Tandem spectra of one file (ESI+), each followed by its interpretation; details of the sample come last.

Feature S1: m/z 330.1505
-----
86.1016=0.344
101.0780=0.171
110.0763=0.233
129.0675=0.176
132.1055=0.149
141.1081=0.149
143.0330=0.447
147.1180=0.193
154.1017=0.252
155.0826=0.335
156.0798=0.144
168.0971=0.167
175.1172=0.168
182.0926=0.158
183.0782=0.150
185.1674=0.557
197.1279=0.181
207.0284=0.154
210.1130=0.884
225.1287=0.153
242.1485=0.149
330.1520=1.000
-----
The ion is C13H25NNaO7+. This ion alone may not settle the call. tR 128 s.

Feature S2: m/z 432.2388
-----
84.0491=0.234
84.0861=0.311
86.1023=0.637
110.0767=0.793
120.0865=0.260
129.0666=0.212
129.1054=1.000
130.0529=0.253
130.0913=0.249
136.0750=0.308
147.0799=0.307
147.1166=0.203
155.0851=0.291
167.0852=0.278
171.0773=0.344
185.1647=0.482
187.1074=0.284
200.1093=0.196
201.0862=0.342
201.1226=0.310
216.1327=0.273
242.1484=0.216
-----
Fragments with one fitting formula: 155.0851 C12H11+, 147.1166 C11H15+. No confident formula. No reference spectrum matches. tR 153 s.

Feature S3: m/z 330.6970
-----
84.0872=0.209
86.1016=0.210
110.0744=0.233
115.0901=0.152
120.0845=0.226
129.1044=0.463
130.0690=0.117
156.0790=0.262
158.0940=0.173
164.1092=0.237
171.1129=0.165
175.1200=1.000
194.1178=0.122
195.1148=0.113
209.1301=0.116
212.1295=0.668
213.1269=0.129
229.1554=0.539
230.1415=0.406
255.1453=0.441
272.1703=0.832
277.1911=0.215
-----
No confident formula. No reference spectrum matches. tR 159 s.

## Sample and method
Organism or sample type: Mus musculus
Instrument: maXis 4G
Preparation in this study: Samples extracted with methanol-water (7:3) with sulfadimethoxine internal standard; reverse phase C18 LC-MS on a maXis qTOF, positive electrospray.
Extract: methanol-water (7:3)
Treatment: PLT bile acid gavage
Material: duodenum
Dataset: Bile acids gavage experiment
Keywords: bile acids, mice
Accession: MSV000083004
